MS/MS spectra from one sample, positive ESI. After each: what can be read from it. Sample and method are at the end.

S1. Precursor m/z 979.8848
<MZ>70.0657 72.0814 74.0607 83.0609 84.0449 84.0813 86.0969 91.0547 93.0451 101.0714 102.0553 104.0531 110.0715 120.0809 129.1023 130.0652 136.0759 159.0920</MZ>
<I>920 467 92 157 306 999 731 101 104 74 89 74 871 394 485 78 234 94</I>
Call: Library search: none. Formula: undetermined. Small ions: 159.0920 C10H11N2+, 130.0652 C9H8N+, 120.0809 C8H10N+, 110.0715 C5H8N3+, 102.0553 C4H8NO2+, 101.0714 C4H9N2O+, 93.0451 C5H5N2+, 91.0547 C7H7+, 86.0969 C5H12N+, 84.0813 C5H10N+, 84.0449 C4H6NO+, 83.0609 C4H7N2+, 74.0607 C3H8NO+, 72.0814 C4H10N+, 70.0657 C4H8N+. tR 350 s.

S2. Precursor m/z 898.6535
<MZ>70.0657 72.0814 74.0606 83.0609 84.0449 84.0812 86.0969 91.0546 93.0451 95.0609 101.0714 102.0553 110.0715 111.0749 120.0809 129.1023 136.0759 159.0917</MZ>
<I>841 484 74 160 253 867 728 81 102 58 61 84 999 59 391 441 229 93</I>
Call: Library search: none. Formula: undetermined. Small ions: 159.0917 C10H11N2+, 120.0809 C8H10N+, 110.0715 C5H8N3+, 102.0553 C4H8NO2+, 101.0714 C4H9N2O+, 95.0609 C5H7N2+, 93.0451 C5H5N2+, 91.0546 C7H7+, 86.0969 C5H12N+, 84.0812 C5H10N+, 84.0449 C4H6NO+, 83.0609 C4H7N2+, 74.0606 C3H8NO+, 72.0814 C4H10N+, 70.0657 C4H8N+. tR 350 s.

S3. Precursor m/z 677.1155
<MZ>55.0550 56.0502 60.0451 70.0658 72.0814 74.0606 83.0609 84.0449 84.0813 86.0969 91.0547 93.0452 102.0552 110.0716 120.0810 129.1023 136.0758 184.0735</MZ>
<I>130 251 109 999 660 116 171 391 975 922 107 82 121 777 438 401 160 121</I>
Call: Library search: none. Formula: undetermined. Small ions: 120.0810 C8H10N+, 110.0716 C5H8N3+, 102.0552 C4H8NO2+, 93.0452 C5H5N2+, 91.0547 C7H7+, 86.0969 C5H12N+, 84.0813 C5H10N+, 84.0449 C4H6NO+, 83.0609 C4H7N2+, 74.0606 C3H8NO+, 72.0814 C4H10N+, 70.0658 C4H8N+, 60.0451 C2H6NO+, 56.0502 C3H6N+, 55.0550 C4H7+. tR 351 s.

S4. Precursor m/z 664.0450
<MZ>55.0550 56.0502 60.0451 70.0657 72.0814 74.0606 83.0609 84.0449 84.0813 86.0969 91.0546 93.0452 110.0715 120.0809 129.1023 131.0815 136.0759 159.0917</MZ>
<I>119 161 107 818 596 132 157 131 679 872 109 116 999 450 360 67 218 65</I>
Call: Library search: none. Formula: undetermined. Small ions: 159.0917 C10H11N2+, 131.0815 C5H11N2O2+, 120.0809 C8H10N+, 110.0715 C5H8N3+, 93.0452 C5H5N2+, 91.0546 C7H7+, 86.0969 C5H12N+, 84.0813 C5H10N+, 84.0449 C4H6NO+, 83.0609 C4H7N2+, 74.0606 C3H8NO+, 72.0814 C4H10N+, 70.0657 C4H8N+, 60.0451 C2H6NO+, 56.0502 C3H6N+, 55.0550 C4H7+. tR 353 s.

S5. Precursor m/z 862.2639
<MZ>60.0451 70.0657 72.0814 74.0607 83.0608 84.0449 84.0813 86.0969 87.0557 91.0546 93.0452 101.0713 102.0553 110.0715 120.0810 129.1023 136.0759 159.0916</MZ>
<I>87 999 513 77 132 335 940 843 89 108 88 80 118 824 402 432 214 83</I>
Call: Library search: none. Formula: undetermined. Small ions: 159.0916 C10H11N2+, 120.0810 C8H10N+, 110.0715 C5H8N3+, 102.0553 C4H8NO2+, 101.0713 C4H9N2O+, 93.0452 C5H5N2+, 91.0546 C7H7+, 87.0557 C3H7N2O+, 86.0969 C5H12N+, 84.0813 C5H10N+, 84.0449 C4H6NO+, 83.0608 C4H7N2+, 74.0607 C3H8NO+, 72.0814 C4H10N+, 70.0657 C4H8N+, 60.0451 C2H6NO+. tR 353 s.

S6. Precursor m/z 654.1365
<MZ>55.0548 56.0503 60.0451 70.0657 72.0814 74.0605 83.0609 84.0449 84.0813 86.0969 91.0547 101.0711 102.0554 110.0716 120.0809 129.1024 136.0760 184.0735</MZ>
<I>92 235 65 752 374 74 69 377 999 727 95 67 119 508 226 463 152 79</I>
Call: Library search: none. Formula: undetermined. Small ions: 136.0760 C8H10NO+, 120.0809 C8H10N+, 110.0716 C5H8N3+, 102.0554 C4H8NO2+, 101.0711 C4H9N2O+, 91.0547 C7H7+, 86.0969 C5H12N+, 84.0813 C5H10N+, 84.0449 C4H6NO+, 83.0609 C4H7N2+, 74.0605 C3H8NO+, 72.0814 C4H10N+, 70.0657 C4H8N+, 60.0451 C2H6NO+, 56.0503 C3H6N+, 55.0548 C4H7+. tR 353 s.

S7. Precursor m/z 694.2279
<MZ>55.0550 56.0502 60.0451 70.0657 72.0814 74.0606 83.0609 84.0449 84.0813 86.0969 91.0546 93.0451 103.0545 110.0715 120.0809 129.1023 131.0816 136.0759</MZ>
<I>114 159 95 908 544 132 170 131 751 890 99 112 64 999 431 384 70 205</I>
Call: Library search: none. Candidate ion formulas, none certain: C27H40N3O18+ 0.13. Small ions: 131.0816 C5H11N2O2+, 120.0809 C8H10N+, 110.0715 C5H8N3+, 103.0545 C8H7+, 93.0451 C5H5N2+, 91.0546 C7H7+, 86.0969 C5H12N+, 84.0813 C5H10N+, 84.0449 C4H6NO+, 83.0609 C4H7N2+, 74.0606 C3H8NO+, 72.0814 C4H10N+, 70.0657 C4H8N+, 60.0451 C2H6NO+, 56.0502 C3H6N+, 55.0550 C4H7+. tR 354 s.

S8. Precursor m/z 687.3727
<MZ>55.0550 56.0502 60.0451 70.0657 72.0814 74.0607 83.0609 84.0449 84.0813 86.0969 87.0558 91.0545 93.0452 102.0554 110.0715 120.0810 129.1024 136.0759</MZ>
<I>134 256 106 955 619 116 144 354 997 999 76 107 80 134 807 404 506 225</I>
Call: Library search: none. Formula: undetermined. Small ions: 120.0810 C8H10N+, 110.0715 C5H8N3+, 102.0554 C4H8NO2+, 93.0452 C5H5N2+, 91.0545 C7H7+, 87.0558 C3H7N2O+, 86.0969 C5H12N+, 84.0813 C5H10N+, 84.0449 C4H6NO+, 83.0609 C4H7N2+, 74.0607 C3H8NO+, 72.0814 C4H10N+, 70.0657 C4H8N+, 60.0451 C2H6NO+, 56.0502 C3H6N+, 55.0550 C4H7+. tR 355 s.

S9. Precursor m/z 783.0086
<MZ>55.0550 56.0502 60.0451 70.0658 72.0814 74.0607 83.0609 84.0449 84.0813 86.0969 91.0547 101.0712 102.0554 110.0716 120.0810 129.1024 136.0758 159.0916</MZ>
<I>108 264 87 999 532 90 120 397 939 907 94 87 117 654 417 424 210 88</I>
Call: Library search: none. Formula: undetermined. Small ions: 159.0916 C10H11N2+, 120.0810 C8H10N+, 110.0716 C5H8N3+, 102.0554 C4H8NO2+, 101.0712 C4H9N2O+, 91.0547 C7H7+, 86.0969 C5H12N+, 84.0813 C5H10N+, 84.0449 C4H6NO+, 83.0609 C4H7N2+, 74.0607 C3H8NO+, 72.0814 C4H10N+, 70.0658 C4H8N+, 60.0451 C2H6NO+, 56.0502 C3H6N+, 55.0550 C4H7+. tR 356 s.

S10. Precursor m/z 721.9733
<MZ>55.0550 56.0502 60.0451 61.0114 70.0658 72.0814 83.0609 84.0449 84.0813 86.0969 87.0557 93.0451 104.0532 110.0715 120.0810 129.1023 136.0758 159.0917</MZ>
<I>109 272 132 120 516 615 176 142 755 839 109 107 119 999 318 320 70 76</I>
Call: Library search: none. Formula: undetermined. Small ions: 159.0917 C10H11N2+, 120.0810 C8H10N+, 110.0715 C5H8N3+, 93.0451 C5H5N2+, 87.0557 C3H7N2O+, 86.0969 C5H12N+, 84.0813 C5H10N+, 84.0449 C4H6NO+, 83.0609 C4H7N2+, 72.0814 C4H10N+, 70.0658 C4H8N+, 60.0451 C2H6NO+, 56.0502 C3H6N+, 55.0550 C4H7+. tR 356 s.

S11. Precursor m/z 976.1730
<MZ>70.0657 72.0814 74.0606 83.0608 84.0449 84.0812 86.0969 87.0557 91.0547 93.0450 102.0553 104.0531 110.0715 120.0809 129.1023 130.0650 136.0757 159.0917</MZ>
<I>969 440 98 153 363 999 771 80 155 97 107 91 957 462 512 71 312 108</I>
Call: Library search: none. Formula: undetermined. Small ions: 159.0917 C10H11N2+, 130.0650 C9H8N+, 120.0809 C8H10N+, 110.0715 C5H8N3+, 102.0553 C4H8NO2+, 93.0450 C5H5N2+, 91.0547 C7H7+, 87.0557 C3H7N2O+, 86.0969 C5H12N+, 84.0812 C5H10N+, 84.0449 C4H6NO+, 83.0608 C4H7N2+, 74.0606 C3H8NO+, 72.0814 C4H10N+, 70.0657 C4H8N+. tR 356 s.

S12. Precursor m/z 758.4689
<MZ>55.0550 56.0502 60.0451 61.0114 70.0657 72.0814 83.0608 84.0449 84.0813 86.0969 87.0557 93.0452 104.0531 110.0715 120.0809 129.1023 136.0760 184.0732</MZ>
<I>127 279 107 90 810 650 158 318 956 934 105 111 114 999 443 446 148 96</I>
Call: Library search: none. Formula: undetermined. Small ions: 136.0760 C8H10NO+, 120.0809 C8H10N+, 110.0715 C5H8N3+, 93.0452 C5H5N2+, 87.0557 C3H7N2O+, 86.0969 C5H12N+, 84.0813 C5H10N+, 84.0449 C4H6NO+, 83.0608 C4H7N2+, 72.0814 C4H10N+, 70.0657 C4H8N+, 60.0451 C2H6NO+, 56.0502 C3H6N+, 55.0550 C4H7+. tR 359 s.

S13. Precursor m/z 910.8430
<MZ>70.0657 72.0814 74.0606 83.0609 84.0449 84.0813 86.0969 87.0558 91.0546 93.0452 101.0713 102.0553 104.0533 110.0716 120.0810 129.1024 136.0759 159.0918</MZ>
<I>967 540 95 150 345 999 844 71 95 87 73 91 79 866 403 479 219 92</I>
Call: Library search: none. Formula: undetermined. Small ions: 159.0918 C10H11N2+, 120.0810 C8H10N+, 110.0716 C5H8N3+, 102.0553 C4H8NO2+, 101.0713 C4H9N2O+, 93.0452 C5H5N2+, 91.0546 C7H7+, 87.0558 C3H7N2O+, 86.0969 C5H12N+, 84.0813 C5H10N+, 84.0449 C4H6NO+, 83.0609 C4H7N2+, 74.0606 C3H8NO+, 72.0814 C4H10N+, 70.0657 C4H8N+. tR 359 s.

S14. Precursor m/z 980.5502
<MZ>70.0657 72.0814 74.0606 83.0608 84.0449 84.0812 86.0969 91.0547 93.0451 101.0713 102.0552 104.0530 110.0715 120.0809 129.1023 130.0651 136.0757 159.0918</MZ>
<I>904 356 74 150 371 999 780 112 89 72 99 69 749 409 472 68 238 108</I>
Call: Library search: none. Formula: undetermined. Small ions: 159.0918 C10H11N2+, 130.0651 C9H8N+, 120.0809 C8H10N+, 110.0715 C5H8N3+, 102.0552 C4H8NO2+, 101.0713 C4H9N2O+, 93.0451 C5H5N2+, 91.0547 C7H7+, 86.0969 C5H12N+, 84.0812 C5H10N+, 84.0449 C4H6NO+, 83.0608 C4H7N2+, 74.0606 C3H8NO+, 72.0814 C4H10N+, 70.0657 C4H8N+. tR 359 s.

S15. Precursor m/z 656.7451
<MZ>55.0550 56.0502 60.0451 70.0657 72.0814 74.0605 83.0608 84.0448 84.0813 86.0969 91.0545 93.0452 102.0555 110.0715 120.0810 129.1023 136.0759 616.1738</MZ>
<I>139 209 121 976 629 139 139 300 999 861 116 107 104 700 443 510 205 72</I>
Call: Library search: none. Formula: undetermined. Small ions: 120.0810 C8H10N+, 110.0715 C5H8N3+, 102.0555 C4H8NO2+, 93.0452 C5H5N2+, 91.0545 C7H7+, 86.0969 C5H12N+, 84.0813 C5H10N+, 84.0448 C4H6NO+, 83.0608 C4H7N2+, 74.0605 C3H8NO+, 72.0814 C4H10N+, 70.0657 C4H8N+, 60.0451 C2H6NO+, 56.0502 C3H6N+, 55.0550 C4H7+. tR 359 s.

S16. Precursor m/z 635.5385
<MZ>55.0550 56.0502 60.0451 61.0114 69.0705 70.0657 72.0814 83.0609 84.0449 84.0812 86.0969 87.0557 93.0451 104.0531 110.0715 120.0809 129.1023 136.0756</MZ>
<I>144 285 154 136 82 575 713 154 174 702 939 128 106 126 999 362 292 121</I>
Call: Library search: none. Formula: undetermined. Small ions: 120.0809 C8H10N+, 110.0715 C5H8N3+, 93.0451 C5H5N2+, 87.0557 C3H7N2O+, 86.0969 C5H12N+, 84.0812 C5H10N+, 84.0449 C4H6NO+, 83.0609 C4H7N2+, 72.0814 C4H10N+, 70.0657 C4H8N+, 69.0705 C5H9+, 60.0451 C2H6NO+, 56.0502 C3H6N+, 55.0550 C4H7+. tR 360 s.

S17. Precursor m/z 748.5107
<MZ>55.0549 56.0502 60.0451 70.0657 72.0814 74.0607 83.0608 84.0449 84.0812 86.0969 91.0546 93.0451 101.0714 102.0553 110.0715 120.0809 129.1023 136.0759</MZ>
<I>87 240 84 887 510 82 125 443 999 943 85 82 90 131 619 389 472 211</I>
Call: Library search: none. Formula: undetermined. Small ions: 120.0809 C8H10N+, 110.0715 C5H8N3+, 102.0553 C4H8NO2+, 101.0714 C4H9N2O+, 93.0451 C5H5N2+, 91.0546 C7H7+, 86.0969 C5H12N+, 84.0812 C5H10N+, 84.0449 C4H6NO+, 83.0608 C4H7N2+, 74.0607 C3H8NO+, 72.0814 C4H10N+, 70.0657 C4H8N+, 60.0451 C2H6NO+, 56.0502 C3H6N+, 55.0549 C4H7+. tR 360 s.

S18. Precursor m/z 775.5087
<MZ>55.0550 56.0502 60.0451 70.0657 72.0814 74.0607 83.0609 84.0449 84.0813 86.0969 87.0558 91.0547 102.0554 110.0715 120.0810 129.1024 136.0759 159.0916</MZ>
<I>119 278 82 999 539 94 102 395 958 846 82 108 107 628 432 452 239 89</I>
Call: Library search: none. Formula: undetermined. Small ions: 159.0916 C10H11N2+, 120.0810 C8H10N+, 110.0715 C5H8N3+, 102.0554 C4H8NO2+, 91.0547 C7H7+, 87.0558 C3H7N2O+, 86.0969 C5H12N+, 84.0813 C5H10N+, 84.0449 C4H6NO+, 83.0609 C4H7N2+, 74.0607 C3H8NO+, 72.0814 C4H10N+, 70.0657 C4H8N+, 60.0451 C2H6NO+, 56.0502 C3H6N+, 55.0550 C4H7+. tR 360 s.

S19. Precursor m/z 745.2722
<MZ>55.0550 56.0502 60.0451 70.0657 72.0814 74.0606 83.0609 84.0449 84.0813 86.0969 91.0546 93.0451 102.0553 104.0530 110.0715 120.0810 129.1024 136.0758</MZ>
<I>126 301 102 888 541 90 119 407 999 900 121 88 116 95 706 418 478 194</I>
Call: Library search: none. Formula: undetermined. Small ions: 120.0810 C8H10N+, 110.0715 C5H8N3+, 102.0553 C4H8NO2+, 93.0451 C5H5N2+, 91.0546 C7H7+, 86.0969 C5H12N+, 84.0813 C5H10N+, 84.0449 C4H6NO+, 83.0609 C4H7N2+, 74.0606 C3H8NO+, 72.0814 C4H10N+, 70.0657 C4H8N+, 60.0451 C2H6NO+, 56.0502 C3H6N+, 55.0550 C4H7+. tR 360 s.

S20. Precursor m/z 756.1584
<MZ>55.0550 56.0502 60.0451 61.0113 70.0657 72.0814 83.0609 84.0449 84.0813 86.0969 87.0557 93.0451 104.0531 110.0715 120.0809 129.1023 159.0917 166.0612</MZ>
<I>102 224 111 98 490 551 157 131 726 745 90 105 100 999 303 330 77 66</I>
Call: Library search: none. Formula: undetermined. Small ions: 159.0917 C10H11N2+, 120.0809 C8H10N+, 110.0715 C5H8N3+, 93.0451 C5H5N2+, 87.0557 C3H7N2O+, 86.0969 C5H12N+, 84.0813 C5H10N+, 84.0449 C4H6NO+, 83.0609 C4H7N2+, 72.0814 C4H10N+, 70.0657 C4H8N+, 60.0451 C2H6NO+, 56.0502 C3H6N+, 55.0550 C4H7+. tR 361 s.

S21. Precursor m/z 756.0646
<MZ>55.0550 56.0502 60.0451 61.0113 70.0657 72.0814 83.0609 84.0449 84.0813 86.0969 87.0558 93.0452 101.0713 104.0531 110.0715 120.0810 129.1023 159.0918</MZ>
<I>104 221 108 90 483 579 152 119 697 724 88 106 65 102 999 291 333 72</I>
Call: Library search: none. Formula: undetermined. Small ions: 159.0918 C10H11N2+, 120.0810 C8H10N+, 110.0715 C5H8N3+, 101.0713 C4H9N2O+, 93.0452 C5H5N2+, 87.0558 C3H7N2O+, 86.0969 C5H12N+, 84.0813 C5H10N+, 84.0449 C4H6NO+, 83.0609 C4H7N2+, 72.0814 C4H10N+, 70.0657 C4H8N+, 60.0451 C2H6NO+, 56.0502 C3H6N+, 55.0550 C4H7+. tR 361 s.

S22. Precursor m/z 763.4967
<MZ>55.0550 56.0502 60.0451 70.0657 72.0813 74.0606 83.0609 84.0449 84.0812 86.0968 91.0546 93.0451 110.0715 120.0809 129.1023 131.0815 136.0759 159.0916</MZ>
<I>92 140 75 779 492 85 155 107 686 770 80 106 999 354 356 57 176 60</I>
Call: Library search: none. Formula: undetermined. Small ions: 159.0916 C10H11N2+, 131.0815 C5H11N2O2+, 120.0809 C8H10N+, 110.0715 C5H8N3+, 93.0451 C5H5N2+, 91.0546 C7H7+, 86.0968 C5H12N+, 84.0812 C5H10N+, 84.0449 C4H6NO+, 83.0609 C4H7N2+, 74.0606 C3H8NO+, 72.0813 C4H10N+, 70.0657 C4H8N+, 60.0451 C2H6NO+, 56.0502 C3H6N+, 55.0550 C4H7+. tR 361 s.

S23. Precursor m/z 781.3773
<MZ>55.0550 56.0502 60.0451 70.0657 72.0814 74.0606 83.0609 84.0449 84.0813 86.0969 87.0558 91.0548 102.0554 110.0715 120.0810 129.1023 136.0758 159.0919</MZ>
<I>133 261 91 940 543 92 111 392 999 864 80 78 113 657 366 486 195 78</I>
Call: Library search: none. Formula: undetermined. Small ions: 159.0919 C10H11N2+, 120.0810 C8H10N+, 110.0715 C5H8N3+, 102.0554 C4H8NO2+, 91.0548 C7H7+, 87.0558 C3H7N2O+, 86.0969 C5H12N+, 84.0813 C5H10N+, 84.0449 C4H6NO+, 83.0609 C4H7N2+, 74.0606 C3H8NO+, 72.0814 C4H10N+, 70.0657 C4H8N+, 60.0451 C2H6NO+, 56.0502 C3H6N+, 55.0550 C4H7+. tR 362 s.

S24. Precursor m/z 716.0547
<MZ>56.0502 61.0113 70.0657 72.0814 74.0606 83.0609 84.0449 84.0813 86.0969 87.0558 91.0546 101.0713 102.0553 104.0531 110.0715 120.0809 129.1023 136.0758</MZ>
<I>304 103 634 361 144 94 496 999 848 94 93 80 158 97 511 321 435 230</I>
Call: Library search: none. Formula: undetermined. Small ions: 120.0809 C8H10N+, 110.0715 C5H8N3+, 102.0553 C4H8NO2+, 101.0713 C4H9N2O+, 91.0546 C7H7+, 87.0558 C3H7N2O+, 86.0969 C5H12N+, 84.0813 C5H10N+, 84.0449 C4H6NO+, 83.0609 C4H7N2+, 74.0606 C3H8NO+, 72.0814 C4H10N+, 70.0657 C4H8N+, 56.0502 C3H6N+. tR 363 s.

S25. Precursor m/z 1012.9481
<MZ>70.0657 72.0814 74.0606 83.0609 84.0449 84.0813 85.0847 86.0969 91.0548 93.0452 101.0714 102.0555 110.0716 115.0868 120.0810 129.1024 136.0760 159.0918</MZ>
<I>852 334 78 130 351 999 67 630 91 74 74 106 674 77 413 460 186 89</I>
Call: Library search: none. Formula: undetermined. Small ions: 159.0918 C10H11N2+, 136.0760 C8H10NO+, 120.0810 C8H10N+, 115.0868 C5H11N2O+, 110.0716 C5H8N3+, 102.0555 C4H8NO2+, 101.0714 C4H9N2O+, 93.0452 C5H5N2+, 91.0548 C7H7+, 86.0969 C5H12N+, 84.0813 C5H10N+, 84.0449 C4H6NO+, 83.0609 C4H7N2+, 74.0606 C3H8NO+, 72.0814 C4H10N+, 70.0657 C4H8N+. tR 363 s.

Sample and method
Species: Golden Syrian hamster
Instrument: Q Exactive Plus
Study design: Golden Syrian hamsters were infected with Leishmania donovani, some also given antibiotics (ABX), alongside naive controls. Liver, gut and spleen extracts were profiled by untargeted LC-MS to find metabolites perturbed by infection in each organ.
Treatment: antibiotics
Material: spleen
Method: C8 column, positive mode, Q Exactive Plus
Health: infected with Leishmania donovani
Study: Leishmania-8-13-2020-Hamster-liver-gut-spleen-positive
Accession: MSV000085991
